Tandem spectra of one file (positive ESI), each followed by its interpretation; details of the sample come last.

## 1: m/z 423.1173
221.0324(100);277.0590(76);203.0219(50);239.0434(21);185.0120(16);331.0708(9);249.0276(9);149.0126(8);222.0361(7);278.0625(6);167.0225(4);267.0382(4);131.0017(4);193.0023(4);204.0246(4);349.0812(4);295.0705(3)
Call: Neutral losses: C6H10O4 to 277.0590. Formula candidates: C18H25NaO8P+ (score 0.11, explains 96%). RT = 1.6 min

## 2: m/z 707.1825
295.0598(100) C17H11O5+;296.0626(21);313.0709(16) C17H13O6+;269.0798(10) C16H13O4+
Call: Tentatively O=C(OC1CC(O)(C(=O)O)CC(O)C1O)C1=Cc2cc(O)c(O)cc2C(c2ccc(O)c(O)c2)C1C(=O)OC1CC(O)(C(=O)O)CC(O)C1O (C32H34O18, [M+H]+). Likely class: Aryltetralin lignans. Confidence 0.51. RT = 2.3 min.
Possible structures for C32H34O18 [M+H]+ (probability): O=C(OC1CC(O)(C(=O)O)CC(O)C1O)C1=Cc2cc(O)c(O)cc2C(c2ccc(O)c(O)c2)C1C(=O)OC1CC(O)(C(=O)O)CC(O)C1O, p=0.51 | O=C(C=Cc1cc(O)c2c(c1)C(c1ccc(O)c(O)c1)C(C(=O)OC1CC(O)(C(=O)O)CC(O)C1O)O2)OC1CC(O)(C(=O)O)CC(O)C1O, p=0.04 | O=C(C=Cc1ccc(O)c2c1C(C(=O)OC1CC(O)(C(=O)O)CC(O)C1O)C(c1ccc(O)c(O)c1)O2)OC1CC(O)(C(=O)O)CC(O)C1O, p=0.04 | O=C(C=Cc1cc(O)c2c(c1)C(C(=O)OC1CC(O)(C(=O)O)CC(O)C1O)C(c1ccc(O)c(O)c1)O2)OC1CC(O)(C(=O)O)CC(O)C1O, p=0.03 | not listed, p=0.38

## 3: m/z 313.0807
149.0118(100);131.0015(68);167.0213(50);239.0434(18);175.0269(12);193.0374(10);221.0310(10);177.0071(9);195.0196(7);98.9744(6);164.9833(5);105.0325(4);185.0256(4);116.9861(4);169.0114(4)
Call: Likely metal adduct ion. Confidence 0.83. RT = 0.0 min

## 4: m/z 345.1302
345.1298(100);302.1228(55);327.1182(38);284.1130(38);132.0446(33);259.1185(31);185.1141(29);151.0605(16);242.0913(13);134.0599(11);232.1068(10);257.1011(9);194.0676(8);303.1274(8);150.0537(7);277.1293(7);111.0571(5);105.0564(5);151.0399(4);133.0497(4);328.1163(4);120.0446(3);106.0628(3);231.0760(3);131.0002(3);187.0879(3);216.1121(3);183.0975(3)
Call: Neutral losses: H2O to 327.1182, HNCO to 302.1228. RT = 0.9 min

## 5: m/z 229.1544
142.0858(100) C7H12NO2+ loss of C4H9NO;229.1541(82) precursor;70.0661(22);114.0541(11) C5H8NO2+;149.0653(7);182.0263(6);143.0887(6);96.0802(6) C6H10N+;124.0755(6) C7H10NO+;149.0291(5);129.0325(5);131.0180(4);120.0248(3);203.0758(3);170.0807(3);114.0909(3)
Call: Tentatively Tmap, CC(C(=O)N1CCCC1C(=O)[O-])[N+](C)(C)C (C11H21N2O3, [M]+). Confidence 0.65. RT = 0.4 min.
Possible structures for C11H20N2O3 [M]+ (probability): Tmap, CC(C(=O)N1CCCC1C(=O)[O-])[N+](C)(C)C, p=0.65 | not listed, p=0.35

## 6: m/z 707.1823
323.0547(100) C18H11O6+;324.0580(19);295.0596(13) C17H11O5+
Call: Ion formula probably C32H35O18+. Confidence 0.80. RT = 2.9 min

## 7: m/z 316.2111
102.0913(100) C5H12NO+;123.1167(33) C9H15+;316.2125(17) precursor;115.0392(12) C5H7O3+;128.1060(12) C7H14NO+;163.0382(12) C9H7O3+;81.0710(8);149.0121(6);95.0850(5) C7H11+;103.0927(4);131.0029(4);84.0829(4);184.1705(3);177.0082(3)
Call: Ion C16H30NO5+, likely [M+H]+ of C16H29NO5; structure open. Likely class: Fatty Acyls. Confidence 0.85. RT = 2.3 min.
Possible structures for C16H29NO5 [M+H]+ (probability): COC(=O)CCC(=O)OCCN1C(C)(C)CC(O)CC1(C)C, p=0.21 | COC(=O)CCC(=O)OC1CC(C)(C)N(CCO)C(C)(C)C1 (in silico), p=0.06 | not listed, p=0.73

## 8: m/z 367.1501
188.0701(100) C11H10NO2+;230.0809(48) C13H12NO3+;146.0601(32) C9H8NO+;350.1236(13) C17H20NO7+ loss of NH3;144.0806(11) C10H10N+;206.0449(10) C10H8NO4+;205.0952(9) C11H13N2O2+;159.0901(9);178.0495(8) C9H8NO3+;189.0715(8);239.0439(6);170.0589(6) C11H8NO+;184.0727(5);156.0823(5);231.0823(5);257.0559(4);147.0620(4);98.9747(4);247.1056(4);130.0642(4);164.9866(4);351.1297(4);365.1045(4);132.0804(4);118.0622(3)
Call: [M+H]+ of C17H22N2O7; a weak lead is 1-beta-D-Glucopyranosyl-L-tryptophan, NC(Cc1cn(C2OC(CO)C(O)C(O)C2O)c2ccccc12)C(=O)O or something close to it. Confidence 0.60. RT = 0.5 min.
Possible structures for C17H22N2O7 [M+H]+ (probability): Tryptophan 2-C-mannoside, NC(Cc1c(C2OC(CO)C(O)C(O)C2O)[nH]c2ccccc12)C(=O)O, p=0.29 | 1-beta-D-Glucopyranosyl-L-tryptophan, NC(Cc1cn(C2OC(CO)C(O)C(O)C2O)c2ccccc12)C(=O)O, p=0.09 | NC(Cc1c[nH]c2ccccc12)C(=O)OC1C(O)OC(CO)C(O)C1O, p=0.04 | not listed, p=0.58

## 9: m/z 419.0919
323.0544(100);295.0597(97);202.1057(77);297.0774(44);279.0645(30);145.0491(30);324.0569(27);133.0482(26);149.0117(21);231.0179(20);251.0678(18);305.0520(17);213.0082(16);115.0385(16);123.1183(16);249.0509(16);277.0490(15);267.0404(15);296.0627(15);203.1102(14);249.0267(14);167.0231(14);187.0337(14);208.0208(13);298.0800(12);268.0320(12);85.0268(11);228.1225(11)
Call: Likely metal adduct ion. Confidence 0.65. RT = 3.0 min

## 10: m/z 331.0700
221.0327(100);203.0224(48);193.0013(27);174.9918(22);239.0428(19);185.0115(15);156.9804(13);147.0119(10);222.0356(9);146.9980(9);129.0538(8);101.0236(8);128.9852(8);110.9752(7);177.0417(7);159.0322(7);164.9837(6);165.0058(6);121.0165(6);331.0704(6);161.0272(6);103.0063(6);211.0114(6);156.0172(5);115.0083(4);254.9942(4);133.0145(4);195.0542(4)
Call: Likely metal adduct ion. Confidence 0.60. RT = 1.6 min

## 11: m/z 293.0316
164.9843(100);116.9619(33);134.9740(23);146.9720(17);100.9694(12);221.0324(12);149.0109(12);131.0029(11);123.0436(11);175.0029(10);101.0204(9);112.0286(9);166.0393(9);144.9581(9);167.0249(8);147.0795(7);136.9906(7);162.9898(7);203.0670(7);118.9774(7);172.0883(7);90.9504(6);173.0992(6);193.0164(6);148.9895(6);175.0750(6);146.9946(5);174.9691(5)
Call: Likely metal adduct ion. Confidence 0.60. RT = 1.7 min

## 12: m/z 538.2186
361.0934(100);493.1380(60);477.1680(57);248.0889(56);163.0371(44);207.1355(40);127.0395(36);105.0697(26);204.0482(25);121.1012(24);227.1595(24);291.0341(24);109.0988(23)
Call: By mass alone: 127.0395 C6H7O3+, 121.1012 C9H13+, 105.0697 C8H9+. RT = 2.9 min

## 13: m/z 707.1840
295.0594(100) C17H11O5+;296.0643(19);313.0692(18) C17H13O6+;269.0795(9) C16H13O4+;314.0739(5);497.1328(4);297.0661(4)
Call: Tentatively O=C(OC1CC(O)(C(=O)O)CC(O)C1O)C1=Cc2cc(O)c(O)cc2C(c2ccc(O)c(O)c2)C1C(=O)OC1CC(O)(C(=O)O)CC(O)C1O (C32H34O18, [M+H]+). Likely class: Aryltetralin lignans. Confidence 0.51. RT = 1.8 min.
Possible structures for C32H34O18 [M+H]+ (probability): O=C(OC1CC(O)(C(=O)O)CC(O)C1O)C1=Cc2cc(O)c(O)cc2C(c2ccc(O)c(O)c2)C1C(=O)OC1CC(O)(C(=O)O)CC(O)C1O, p=0.51 | O=C(C=Cc1cc(O)c2c(c1)C(c1ccc(O)c(O)c1)C(C(=O)OC1CC(O)(C(=O)O)CC(O)C1O)O2)OC1CC(O)(C(=O)O)CC(O)C1O, p=0.04 | O=C(C=Cc1ccc(O)c2c1C(C(=O)OC1CC(O)(C(=O)O)CC(O)C1O)C(c1ccc(O)c(O)c1)O2)OC1CC(O)(C(=O)O)CC(O)C1O, p=0.04 | O=C(C=Cc1cc(O)c2c(c1)C(C(=O)OC1CC(O)(C(=O)O)CC(O)C1O)C(c1ccc(O)c(O)c1)O2)OC1CC(O)(C(=O)O)CC(O)C1O, p=0.03 | not listed, p=0.38

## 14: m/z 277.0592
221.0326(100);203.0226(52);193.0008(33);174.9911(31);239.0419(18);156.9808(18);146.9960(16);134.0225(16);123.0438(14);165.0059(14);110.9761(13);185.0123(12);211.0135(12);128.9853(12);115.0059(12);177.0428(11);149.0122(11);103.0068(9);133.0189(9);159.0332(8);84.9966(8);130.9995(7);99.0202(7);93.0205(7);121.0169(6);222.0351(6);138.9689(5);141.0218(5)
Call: Likely metal adduct ion. Confidence 0.82. RT = 1.6 min

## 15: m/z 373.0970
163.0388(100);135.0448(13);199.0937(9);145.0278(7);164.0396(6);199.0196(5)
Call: Formula candidates: C17H17N4O4S+ (score 0.12, explains 100%). RT = 2.1 min

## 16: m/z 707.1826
295.0591(100) C17H11O5+;296.0632(17);313.0696(14) C17H13O6+;269.0799(6) C16H13O4+;254.0997(3)
Call: Tentatively O=C(OC1CC(O)(C(=O)O)CC(O)C1O)C1=Cc2cc(O)c(O)cc2C(c2ccc(O)c(O)c2)C1C(=O)OC1CC(O)(C(=O)O)CC(O)C1O (C32H34O18, [M+H]+). Likely class: Aryltetralin lignans. Confidence 0.51. RT = 1.1 min.
Possible structures for C32H34O18 [M+H]+ (probability): O=C(OC1CC(O)(C(=O)O)CC(O)C1O)C1=Cc2cc(O)c(O)cc2C(c2ccc(O)c(O)c2)C1C(=O)OC1CC(O)(C(=O)O)CC(O)C1O, p=0.51 | O=C(C=Cc1cc(O)c2c(c1)C(c1ccc(O)c(O)c1)C(C(=O)OC1CC(O)(C(=O)O)CC(O)C1O)O2)OC1CC(O)(C(=O)O)CC(O)C1O, p=0.04 | O=C(C=Cc1ccc(O)c2c1C(C(=O)OC1CC(O)(C(=O)O)CC(O)C1O)C(c1ccc(O)c(O)c1)O2)OC1CC(O)(C(=O)O)CC(O)C1O, p=0.04 | O=C(C=Cc1cc(O)c2c(c1)C(C(=O)OC1CC(O)(C(=O)O)CC(O)C1O)C(c1ccc(O)c(O)c1)O2)OC1CC(O)(C(=O)O)CC(O)C1O, p=0.03 | not listed, p=0.38

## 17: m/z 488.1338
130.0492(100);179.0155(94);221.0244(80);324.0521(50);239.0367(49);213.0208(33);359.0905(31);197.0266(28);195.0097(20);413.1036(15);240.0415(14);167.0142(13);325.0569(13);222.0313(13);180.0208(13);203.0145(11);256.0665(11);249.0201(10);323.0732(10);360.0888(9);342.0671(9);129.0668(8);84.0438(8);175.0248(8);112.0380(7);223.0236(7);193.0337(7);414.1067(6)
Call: Neutral losses: C5H7NO3 to 359.0905. By mass alone: 130.0492 C5H8NO3+, 84.0438 C4H6NO+. RT = 1.7 min

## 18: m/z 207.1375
95.0856(100) C7H11+;105.0695(36) C8H9+;149.0952(32) C10H13O+ loss of C3H6O;103.0540(27) C8H7+;107.0273(20);116.0307(20);121.1006(19) C9H13+ loss of C4H6O2;123.0805(19) C8H11O+ loss of C5H8O;119.0858(19) C9H11+ loss of C4H8O2;195.0321(15);91.0547(15) C7H7+;149.0130(14);130.9992(13);71.0139(11);131.0823(10);177.0215(10);93.0713(10);167.0245(10);79.0547(9) C6H7+;107.0849(8) C8H11+;133.1017(7) C10H13+ loss of C3H6O2;156.0945(7);135.0806(7) C9H11O+ loss of C4H8O;159.0814(7);174.1040(6);95.0493(6) C6H7O+;121.0626(6);81.0688(6) C6H9+
Call: Ion C13H19O2+, likely [M+H]+ of C13H18O2; structure open. Confidence 0.76. RT = 2.7 min.
Possible structures for C13H18O2 [M+H]+ (probability): 4-Oxo-b-ionone, CC(=O)C=CC1=C(C)C(=O)CCC1(C)C, p=0.06 | 3,5,5-trimethyl-4-[(E)-3-oxobut-1-enyl]cyclohex-3-en-1-one, CC(=O)C=CC1=C(C)CC(=O)CC1(C)C, p=0.04 | not listed, p=0.90

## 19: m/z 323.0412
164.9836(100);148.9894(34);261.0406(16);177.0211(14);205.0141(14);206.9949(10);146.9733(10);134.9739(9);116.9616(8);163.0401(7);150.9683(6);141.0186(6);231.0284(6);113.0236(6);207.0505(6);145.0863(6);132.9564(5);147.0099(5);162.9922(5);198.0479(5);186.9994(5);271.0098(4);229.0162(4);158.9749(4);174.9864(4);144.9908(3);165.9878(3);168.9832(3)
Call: By mass alone: 141.0186 C6H5O4+, 113.0236 C5H5O3+. RT = 1.2 min

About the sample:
Source given for the study: food metagenome
MS platform: maXis
Run details: extract: methanol; time: day 18 of fermentation; latitude and longitude as deposited: 33.07 N, 116.59 W; material: supernatant from fermenting juice; method: C18 reverse phase, positive ESI, maXis Impact HD; strain: apple variety Fuji
Study: GFOP - Food - Plate1-26;28
MassIVE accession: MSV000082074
